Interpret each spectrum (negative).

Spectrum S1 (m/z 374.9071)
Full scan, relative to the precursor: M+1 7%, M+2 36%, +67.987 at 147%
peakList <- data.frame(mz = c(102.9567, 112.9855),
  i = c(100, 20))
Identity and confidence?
Likely salt cluster ion: C5H5O10ClNa5-. (p = 0.97). It comes off at 16.2 min. Energy setting: 30.

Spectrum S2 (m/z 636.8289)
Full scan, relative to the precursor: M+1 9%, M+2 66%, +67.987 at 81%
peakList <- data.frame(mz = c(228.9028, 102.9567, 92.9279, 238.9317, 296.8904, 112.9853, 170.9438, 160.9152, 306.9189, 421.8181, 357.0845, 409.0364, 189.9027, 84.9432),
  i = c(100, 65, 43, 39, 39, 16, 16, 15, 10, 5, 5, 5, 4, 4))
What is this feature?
Likely inorganic or metal-containing ion. (p = 0.80). It comes off at 16.2 min. Energy setting: 30.

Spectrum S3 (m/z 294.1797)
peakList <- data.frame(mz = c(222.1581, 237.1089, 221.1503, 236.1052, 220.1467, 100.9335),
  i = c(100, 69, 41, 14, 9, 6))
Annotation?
The ion is C17H25O4-. What was isolated is the M+1 isotope of that ion. It comes off at 16.2 min. Energy setting: 30.

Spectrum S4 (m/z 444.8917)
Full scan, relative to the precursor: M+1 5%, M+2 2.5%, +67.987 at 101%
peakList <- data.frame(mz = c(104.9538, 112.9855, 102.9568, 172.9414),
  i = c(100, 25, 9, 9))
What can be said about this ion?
Likely inorganic or metal-containing ion. (p = 0.80). It comes off at 16.2 min. Energy setting: 30.

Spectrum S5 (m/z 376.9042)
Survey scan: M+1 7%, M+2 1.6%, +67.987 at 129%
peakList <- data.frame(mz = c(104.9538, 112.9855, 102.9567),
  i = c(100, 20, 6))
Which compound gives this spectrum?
Likely inorganic or metal-containing ion. (p = 0.80). It comes off at 16.2 min. Energy setting: 30.

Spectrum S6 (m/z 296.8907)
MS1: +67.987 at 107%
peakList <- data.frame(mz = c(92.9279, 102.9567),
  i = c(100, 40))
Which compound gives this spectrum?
Likely salt cluster ion: C3H3O6Cl2Na4-. (p = 0.94). It comes off at 16.2 min. Energy setting: 30.

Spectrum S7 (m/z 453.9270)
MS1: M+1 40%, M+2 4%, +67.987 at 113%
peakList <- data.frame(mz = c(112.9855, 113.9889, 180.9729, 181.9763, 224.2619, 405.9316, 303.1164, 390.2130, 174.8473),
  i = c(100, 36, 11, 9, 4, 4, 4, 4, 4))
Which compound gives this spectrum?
Likely inorganic or metal-containing ion. (p = 0.80). It comes off at 16.2 min. Energy setting: 30.

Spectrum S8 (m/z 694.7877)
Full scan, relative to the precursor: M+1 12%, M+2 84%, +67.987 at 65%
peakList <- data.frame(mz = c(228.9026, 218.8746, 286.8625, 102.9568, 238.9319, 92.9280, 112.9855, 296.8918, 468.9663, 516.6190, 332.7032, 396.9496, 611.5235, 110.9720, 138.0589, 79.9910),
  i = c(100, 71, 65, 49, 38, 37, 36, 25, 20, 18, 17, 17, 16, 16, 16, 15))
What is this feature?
Likely inorganic or metal-containing ion. (p = 0.80). It comes off at 16.2 min. Energy setting: 30.

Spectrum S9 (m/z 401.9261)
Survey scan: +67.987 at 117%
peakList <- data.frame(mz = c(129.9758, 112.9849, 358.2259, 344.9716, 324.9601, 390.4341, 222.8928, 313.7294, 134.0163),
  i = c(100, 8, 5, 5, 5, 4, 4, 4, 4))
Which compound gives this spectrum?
Likely inorganic or metal-containing ion. (p = 0.65). It comes off at 16.2 min. Energy setting: 30.

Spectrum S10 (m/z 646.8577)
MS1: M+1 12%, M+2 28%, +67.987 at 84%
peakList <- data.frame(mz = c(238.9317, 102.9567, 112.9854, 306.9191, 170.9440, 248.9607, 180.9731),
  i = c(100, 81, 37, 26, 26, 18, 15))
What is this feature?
Likely inorganic or metal-containing ion. (p = 0.80). It comes off at 16.2 min. Energy setting: 30.

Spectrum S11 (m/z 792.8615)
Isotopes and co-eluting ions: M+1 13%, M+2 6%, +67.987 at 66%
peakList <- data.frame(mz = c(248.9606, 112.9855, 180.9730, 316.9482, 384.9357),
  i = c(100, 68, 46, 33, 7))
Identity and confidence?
Likely salt cluster ion: C12H8O20F6Na9-. (p = 0.64). It comes off at 16.2 min. Energy setting: 30.

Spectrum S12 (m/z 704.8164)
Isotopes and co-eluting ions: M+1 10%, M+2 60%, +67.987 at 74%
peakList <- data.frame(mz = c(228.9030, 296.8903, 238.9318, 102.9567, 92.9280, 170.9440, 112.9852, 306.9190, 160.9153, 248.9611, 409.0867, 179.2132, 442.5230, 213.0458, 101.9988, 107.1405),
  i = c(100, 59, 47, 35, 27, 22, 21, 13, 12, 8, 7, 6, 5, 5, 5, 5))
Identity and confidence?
Likely salt cluster ion: C9H9O18Cl2Na10-. (p = 0.92). It comes off at 16.2 min. Energy setting: 30.

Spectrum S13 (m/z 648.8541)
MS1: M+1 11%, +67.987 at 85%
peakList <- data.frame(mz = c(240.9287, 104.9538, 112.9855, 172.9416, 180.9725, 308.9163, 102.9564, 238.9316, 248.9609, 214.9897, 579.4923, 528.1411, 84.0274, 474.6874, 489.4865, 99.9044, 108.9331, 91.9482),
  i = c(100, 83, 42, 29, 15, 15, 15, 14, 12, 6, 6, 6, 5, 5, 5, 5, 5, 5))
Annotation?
Likely inorganic or metal-containing ion. (p = 0.80). It comes off at 16.2 min. Energy setting: 30.

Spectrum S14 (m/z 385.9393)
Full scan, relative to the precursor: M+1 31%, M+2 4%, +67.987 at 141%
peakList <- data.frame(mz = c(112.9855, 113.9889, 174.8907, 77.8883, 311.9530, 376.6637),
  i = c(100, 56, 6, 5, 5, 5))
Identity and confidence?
Likely inorganic or metal-containing ion. A better scan would help confirm this. (p = 0.78). It comes off at 16.2 min. Energy setting: 30.

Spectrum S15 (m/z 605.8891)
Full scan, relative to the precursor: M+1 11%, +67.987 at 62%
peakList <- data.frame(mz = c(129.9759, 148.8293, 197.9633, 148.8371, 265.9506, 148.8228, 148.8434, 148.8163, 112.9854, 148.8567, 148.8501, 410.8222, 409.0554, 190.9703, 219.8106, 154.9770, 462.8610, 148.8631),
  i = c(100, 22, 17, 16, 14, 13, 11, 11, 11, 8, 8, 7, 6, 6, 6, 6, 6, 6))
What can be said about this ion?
Likely inorganic or metal-containing ion. (p = 0.80). It comes off at 16.2 min. Energy setting: 30.

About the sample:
Organism or sample type: Helicoverpa armigera
MS platform: Thermo Fusion Tribrid Orbitrap
Preparation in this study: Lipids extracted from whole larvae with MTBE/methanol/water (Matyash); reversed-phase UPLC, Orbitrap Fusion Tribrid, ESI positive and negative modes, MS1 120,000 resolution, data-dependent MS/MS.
Run details: material: whole larvae; treatment: artificial diet (control); method: negative mode; medium: artificial diet; time: mid response (12-24 h)
Title: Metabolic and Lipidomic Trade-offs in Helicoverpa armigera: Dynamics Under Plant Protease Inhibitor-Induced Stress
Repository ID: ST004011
